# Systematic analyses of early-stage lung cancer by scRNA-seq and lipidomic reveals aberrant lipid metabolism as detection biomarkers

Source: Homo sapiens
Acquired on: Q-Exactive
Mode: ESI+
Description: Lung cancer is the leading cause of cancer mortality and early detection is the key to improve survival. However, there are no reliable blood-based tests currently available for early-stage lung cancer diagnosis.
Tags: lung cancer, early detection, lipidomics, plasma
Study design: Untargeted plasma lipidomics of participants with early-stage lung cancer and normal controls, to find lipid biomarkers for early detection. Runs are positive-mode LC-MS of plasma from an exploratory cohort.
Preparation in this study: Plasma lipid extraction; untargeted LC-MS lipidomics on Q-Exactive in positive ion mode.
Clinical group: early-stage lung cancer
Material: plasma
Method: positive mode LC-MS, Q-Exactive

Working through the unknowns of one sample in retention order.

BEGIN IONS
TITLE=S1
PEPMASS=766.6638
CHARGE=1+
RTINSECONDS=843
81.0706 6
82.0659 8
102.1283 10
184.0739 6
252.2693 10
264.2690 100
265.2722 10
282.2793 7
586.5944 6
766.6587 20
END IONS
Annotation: Fragments with one fitting formula: 102.1283 C6H16N+, 82.0659 C5H8N+, 81.0706 C6H9+. No formula scored well. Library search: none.

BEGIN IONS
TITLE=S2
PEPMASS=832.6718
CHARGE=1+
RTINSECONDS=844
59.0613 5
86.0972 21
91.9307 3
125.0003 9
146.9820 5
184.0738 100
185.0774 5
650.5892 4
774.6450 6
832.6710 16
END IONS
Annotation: Fragments with one fitting formula: 86.0972 C5H12N+, 59.0613 C2H7N2+. No formula scored well. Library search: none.

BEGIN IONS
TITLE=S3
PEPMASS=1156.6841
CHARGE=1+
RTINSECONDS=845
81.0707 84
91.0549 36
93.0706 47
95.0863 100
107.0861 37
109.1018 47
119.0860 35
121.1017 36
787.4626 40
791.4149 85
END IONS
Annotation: Fragments with one fitting formula: 121.1017 C9H13+, 119.0860 C9H11+, 109.1018 C8H13+, 107.0861 C8H11+, 95.0863 C7H11+, 93.0706 C7H9+, 91.0549 C7H7+, 81.0707 C6H9+. Commonly read as 91.0549 (benzyl or tropylium), though other structures fit. No formula scored well. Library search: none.

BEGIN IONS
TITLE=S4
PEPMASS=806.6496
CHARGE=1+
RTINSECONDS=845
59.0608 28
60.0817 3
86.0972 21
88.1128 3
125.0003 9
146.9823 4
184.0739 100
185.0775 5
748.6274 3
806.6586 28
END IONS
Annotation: Fragments with one fitting formula: 86.0972 C5H12N+, 59.0608 C2H7N2+. No formula scored well. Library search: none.

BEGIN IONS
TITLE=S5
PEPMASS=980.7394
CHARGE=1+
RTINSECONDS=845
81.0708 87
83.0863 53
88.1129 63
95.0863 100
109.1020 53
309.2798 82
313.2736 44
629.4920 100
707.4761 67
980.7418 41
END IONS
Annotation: Fragments with one fitting formula: 109.1020 C8H13+, 95.0863 C7H11+, 88.1129 C5H14N+, 83.0863 C6H11+, 81.0708 C6H9+. No formula scored well. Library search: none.

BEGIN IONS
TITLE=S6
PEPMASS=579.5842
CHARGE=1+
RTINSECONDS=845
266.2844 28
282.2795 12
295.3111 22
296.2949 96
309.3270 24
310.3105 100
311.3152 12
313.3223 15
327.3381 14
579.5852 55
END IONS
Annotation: [M+H]+ of C37H74N2O2; probably N-[2-(heptadecanoylamino)ethyl]octadecanamide, CCCCCCCCCCCCCCCCCC(=O)NCCNC(=O)CCCCCCCCCCCCCCCC or a near isomer. Likely class: Fatty Acyls.
Peak assignments: m/z 266.2844 C18H36N+; m/z 282.2795 C18H36NO+; m/z 295.3111 C19H39N2+; m/z 296.2949 C19H38NO+; m/z 309.3270 C20H41N2+; m/z 310.3105 C20H40NO+; m/z 313.3223 C19H41N2O+; m/z 327.3381 C20H43N2O+; m/z 579.5852 C37H75N2O2+ (precursor)
Possible structures for C37H74N2O2 [M+H]+ (probability): N-[2-(heptadecanoylamino)ethyl]octadecanamide, CCCCCCCCCCCCCCCCCC(=O)NCCNC(=O)CCCCCCCCCCCCCCCC: 0.72; other: 0.28

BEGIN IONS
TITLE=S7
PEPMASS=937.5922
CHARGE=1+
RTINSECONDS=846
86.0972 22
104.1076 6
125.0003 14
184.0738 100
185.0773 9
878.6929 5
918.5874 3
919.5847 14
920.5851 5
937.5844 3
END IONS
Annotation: Best ion formula, uncertain: C50H86N2O12P+. Likely class: Glycerophospholipids.
Peak assignments: m/z 86.0972 C5H12N+; m/z 104.1076 C5H14NO+; m/z 125.0003 C2H6O4P+; m/z 919.5847 C50H84N2O11P+

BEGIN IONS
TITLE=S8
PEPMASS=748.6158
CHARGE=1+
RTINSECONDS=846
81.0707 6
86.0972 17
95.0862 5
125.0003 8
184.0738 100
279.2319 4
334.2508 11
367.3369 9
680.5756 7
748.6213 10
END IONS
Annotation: Tentatively the lipid LPC 34:0 (C42H86NO7P, [M+H]+). This scan alone may not settle the call.
Peak assignments: m/z 81.0707 C6H9+; m/z 86.0972 C5H12N+; m/z 95.0862 C7H11+; m/z 125.0003 C2H6O4P+; m/z 279.2319 C18H31O2+; m/z 334.2508 C17H37NO3P+; m/z 367.3369 C27H43+; m/z 748.6213 C42H87NO7P+ (precursor)

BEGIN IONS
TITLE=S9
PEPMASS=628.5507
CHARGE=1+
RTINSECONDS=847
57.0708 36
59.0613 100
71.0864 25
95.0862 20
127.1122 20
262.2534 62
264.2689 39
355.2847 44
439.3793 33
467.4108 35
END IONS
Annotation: The ion is C37H74NO6+. Likely class: Glycerolipids.
Peak assignments: m/z 57.0708 C4H9+; m/z 71.0864 C5H11+; m/z 95.0862 C7H11+; m/z 127.1122 C8H15O+; m/z 262.2534 C18H32N+; m/z 264.2689 C18H34N+; m/z 355.2847 C21H39O4+; m/z 439.3793 C27H51O4+; m/z 467.4108 C29H55O4+

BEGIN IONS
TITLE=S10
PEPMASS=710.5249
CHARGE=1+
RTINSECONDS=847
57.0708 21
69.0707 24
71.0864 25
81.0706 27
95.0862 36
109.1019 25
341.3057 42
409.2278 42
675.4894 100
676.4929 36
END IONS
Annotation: Losses from the precursor: H2O + NH3 to 675.4894. Fragments with one fitting formula: 109.1019 C8H13+, 95.0862 C7H11+, 81.0706 C6H9+, 71.0864 C5H11+, 69.0707 C5H9+, 57.0708 C4H9+. No formula scored well. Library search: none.

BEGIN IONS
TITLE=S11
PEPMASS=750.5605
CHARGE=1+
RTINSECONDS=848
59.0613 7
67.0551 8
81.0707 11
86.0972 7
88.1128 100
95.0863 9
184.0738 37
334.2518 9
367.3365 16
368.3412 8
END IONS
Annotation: Best ion formula, uncertain: C40H81NO9P+. This scan alone may not settle the call.
Peak assignments: m/z 67.0551 C5H7+; m/z 81.0707 C6H9+; m/z 86.0972 C5H12N+; m/z 88.1128 C5H14N+; m/z 95.0863 C7H11+; m/z 334.2518 C17H37NO3P+; m/z 367.3365 C27H43+

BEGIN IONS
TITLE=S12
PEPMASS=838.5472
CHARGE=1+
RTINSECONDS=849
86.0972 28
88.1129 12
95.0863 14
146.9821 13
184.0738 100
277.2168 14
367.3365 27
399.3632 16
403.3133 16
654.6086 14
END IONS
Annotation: Fragments with one fitting formula: 95.0863 C7H11+, 88.1129 C5H14N+, 86.0972 C5H12N+. No formula scored well. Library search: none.

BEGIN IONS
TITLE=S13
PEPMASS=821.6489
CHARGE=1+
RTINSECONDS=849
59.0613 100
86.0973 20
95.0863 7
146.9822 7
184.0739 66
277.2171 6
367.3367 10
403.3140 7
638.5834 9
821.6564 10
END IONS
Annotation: Tentatively the lipid SM 41:2;O2 (C46H91N2O6P, [M+Na]+).
Peak assignments: m/z 59.0613 C2H7N2+; m/z 86.0973 C5H12N+; m/z 95.0863 C7H11+; m/z 821.6564 C46H91N2NaO6P+ (precursor)

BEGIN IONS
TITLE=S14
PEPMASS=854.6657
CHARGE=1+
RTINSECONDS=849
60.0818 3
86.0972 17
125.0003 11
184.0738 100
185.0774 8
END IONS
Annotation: Best ion formula, uncertain: C49H93NO8P+.
Peak assignments: m/z 86.0972 C5H12N+; m/z 125.0003 C2H6O4P+

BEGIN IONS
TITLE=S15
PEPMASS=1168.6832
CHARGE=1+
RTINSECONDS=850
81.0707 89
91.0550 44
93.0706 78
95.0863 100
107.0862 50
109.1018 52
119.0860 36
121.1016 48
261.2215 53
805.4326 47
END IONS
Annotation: Fragments with one fitting formula: 121.1016 C9H13+, 119.0860 C9H11+, 109.1018 C8H13+, 107.0862 C8H11+, 95.0863 C7H11+, 93.0706 C7H9+, 91.0550 C7H7+, 81.0707 C6H9+. Commonly read as 91.0550 (benzyl or tropylium), though other structures fit. No formula scored well. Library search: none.
